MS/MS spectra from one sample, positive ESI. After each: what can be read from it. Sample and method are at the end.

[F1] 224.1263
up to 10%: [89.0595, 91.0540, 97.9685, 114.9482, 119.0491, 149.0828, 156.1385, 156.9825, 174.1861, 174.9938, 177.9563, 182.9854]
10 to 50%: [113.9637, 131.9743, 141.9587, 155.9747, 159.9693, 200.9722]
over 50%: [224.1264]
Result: Reads as inorganic or metal-containing ion. Confidence 0.80. Elutes at 3.0 min.

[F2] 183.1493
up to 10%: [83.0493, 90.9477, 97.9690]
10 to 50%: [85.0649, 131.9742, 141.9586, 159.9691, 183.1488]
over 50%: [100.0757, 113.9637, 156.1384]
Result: Ion C10H19N2O+, likely [M+H]+ of C10H18N2O; structure open. This scan alone may not settle the call. Confidence 0.74. Elutes at 3.0 min.
Peak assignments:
- m/z 83.0493 C5H7O+ (loss of C5H12N2)
- m/z 85.0649 C5H9O+ (loss of C5H10N2)
- m/z 100.0757 C5H10NO+ (loss of C5H9N)
- m/z 156.1384 C9H18NO+ (loss of HCN)
- m/z 183.1488 C10H19N2O+ (precursor)

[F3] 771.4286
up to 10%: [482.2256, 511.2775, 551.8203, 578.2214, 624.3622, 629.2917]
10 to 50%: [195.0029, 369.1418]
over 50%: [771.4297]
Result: Ion C42H60N4NaO8+, likely [M+Na]+ of C42H60N4O8; structure open. Likely class: Peptidomimetics. Another ion of the same compound would help confirm this. Confidence 0.84. Elutes at 7.1 min.
Peak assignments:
- m/z 629.2917 C33H42N4NaO7+ (loss of C9H18O)
- m/z 771.4297 C42H60N4NaO8+ (precursor)

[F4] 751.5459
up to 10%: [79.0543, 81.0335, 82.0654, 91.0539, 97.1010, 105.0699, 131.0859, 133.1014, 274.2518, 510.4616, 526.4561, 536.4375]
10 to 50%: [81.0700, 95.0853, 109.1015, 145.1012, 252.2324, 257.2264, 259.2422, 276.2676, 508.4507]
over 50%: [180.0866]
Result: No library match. Ranked ion formulas (unconfirmed): C42H75N2O9+, score 0.10. Fragments with one fitting formula: 145.1012 C11H13+, 133.1014 C10H13+, 131.0859 C10H11+, 109.1015 C8H13+, 105.0699 C8H9+, 97.1010 C7H13+, 95.0853 C7H11+, 91.0539 C7H7+, 82.0654 C5H8N+, 81.0700 C6H9+, 79.0543 C6H7+. Elutes at 9.1 min.

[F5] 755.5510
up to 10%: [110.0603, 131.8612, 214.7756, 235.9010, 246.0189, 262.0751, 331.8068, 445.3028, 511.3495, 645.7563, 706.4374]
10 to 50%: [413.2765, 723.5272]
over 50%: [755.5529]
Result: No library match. No formula scored well. Precursor loses CH4O to 723.5272. Fragments with one fitting formula: 110.0603 C6H8NO+. Elutes at 10.6 min.

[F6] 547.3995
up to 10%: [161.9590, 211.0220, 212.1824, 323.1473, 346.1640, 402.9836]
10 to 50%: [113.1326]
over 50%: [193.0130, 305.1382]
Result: Ion C33H55O6+, likely [M+H]+ of C33H54O6; structure open. Confidence 0.99. Elutes at 11.2 min.
Peak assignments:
- m/z 113.1326 C8H17+
- m/z 193.0130 C9H5O5+
- m/z 305.1382 C17H21O5+
- m/z 323.1473 C17H23O6+
Structure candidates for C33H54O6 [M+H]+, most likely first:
- Tris(2-ethylhexyl)trimellitate, CCCCC(CC)COC(=O)c1ccc(C(=O)OCC(CC)CCCC)c(C(=O)OCC(CC)CCCC)c1 (0.30)
- trioctyl benzene-1,2,4-tricarboxylate, CCCCCCCCOC(=O)c1ccc(C(=O)OCCCCCCCC)c(C(=O)OCCCCCCCC)c1 (0.15)
- tris(6-methylheptyl) benzene-1,2,4-tricarboxylate, CC(C)CCCCCOC(=O)c1ccc(C(=O)OCCCCCC(C)C)c(C(=O)OCCCCCC(C)C)c1 (0.14)
- other (0.41)

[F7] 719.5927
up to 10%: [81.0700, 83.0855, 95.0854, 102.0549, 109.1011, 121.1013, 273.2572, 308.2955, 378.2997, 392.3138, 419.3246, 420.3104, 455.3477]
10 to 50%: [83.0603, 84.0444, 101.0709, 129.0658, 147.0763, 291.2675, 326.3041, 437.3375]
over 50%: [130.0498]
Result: Ion formula probably C43H79N2O6+. Confidence 0.69. Elutes at 11.8 min.
Peak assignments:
- m/z 81.0700 C6H9+
- m/z 83.0603 C4H7N2+
- m/z 83.0855 C6H11+
- m/z 84.0444 C4H6NO+
- m/z 95.0854 C7H11+
- m/z 101.0709 C4H9N2O+
- m/z 109.1011 C8H13+
- m/z 121.1013 C9H13+
- m/z 129.0658 C5H9N2O2+
- m/z 130.0498 C5H8NO3+
- m/z 147.0763 C5H11N2O3+
- m/z 273.2572 C20H33+
- m/z 291.2675 C20H35O+
- m/z 308.2955 C20H38NO+
- m/z 326.3041 C20H40NO2+
- m/z 378.2997 C23H40NO3+
- m/z 419.3246 C25H43N2O3+
- m/z 420.3104 C25H42NO4+
- m/z 437.3375 C25H45N2O4+
- m/z 455.3477 C25H47N2O5+
Structure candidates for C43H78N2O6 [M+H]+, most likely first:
- CCCCCCCCC=CCCCCCCCC(=O)OC(CCCCCCCC=CCCCCCCCC)CC(=O)NC(CCC(N)=O)C(=O)O (in silico) (0.11)
- CCCCCCCCC=CCCCCCCCC(=O)OC(C=CCCCCCCCC)CCCCCCCCC(=O)NC(CCC(N)=O)C(=O)O (in silico) (0.03)
- CCCCCCC=CCCCCCCCC(=O)OC(CCCC=CCCCCCCCC)CCCCCCCC(=O)NC(CCC(N)=O)C(=O)O (in silico) (0.03)
- other (0.83)

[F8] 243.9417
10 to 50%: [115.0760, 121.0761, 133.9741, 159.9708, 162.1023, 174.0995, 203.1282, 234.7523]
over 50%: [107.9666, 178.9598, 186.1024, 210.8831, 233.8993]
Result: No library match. No formula scored well. Elutes at 13.7 min.

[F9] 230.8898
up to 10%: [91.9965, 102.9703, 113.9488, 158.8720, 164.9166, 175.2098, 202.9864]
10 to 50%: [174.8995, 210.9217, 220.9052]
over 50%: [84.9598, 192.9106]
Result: Reads as inorganic or metal-containing ion. Confidence 0.80. Elutes at 13.9 min.

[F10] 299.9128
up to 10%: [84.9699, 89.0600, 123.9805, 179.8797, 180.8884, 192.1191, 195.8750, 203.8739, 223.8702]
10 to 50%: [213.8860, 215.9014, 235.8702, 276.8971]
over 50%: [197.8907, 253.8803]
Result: Reads as inorganic or metal-containing ion. Confidence 0.80. Elutes at 13.9 min.

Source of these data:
Source given for the study: intertidal stromatolite eubacteria ensemble
MS platform: Q Exactive
Preparation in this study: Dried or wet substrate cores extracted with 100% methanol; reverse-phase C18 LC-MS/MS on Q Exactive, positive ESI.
Core depth: top
Material: stromatolite substrate core
Method: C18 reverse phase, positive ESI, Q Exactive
Extract: methanol (100%)
Time: day 1
Setting: Middle of pool
Data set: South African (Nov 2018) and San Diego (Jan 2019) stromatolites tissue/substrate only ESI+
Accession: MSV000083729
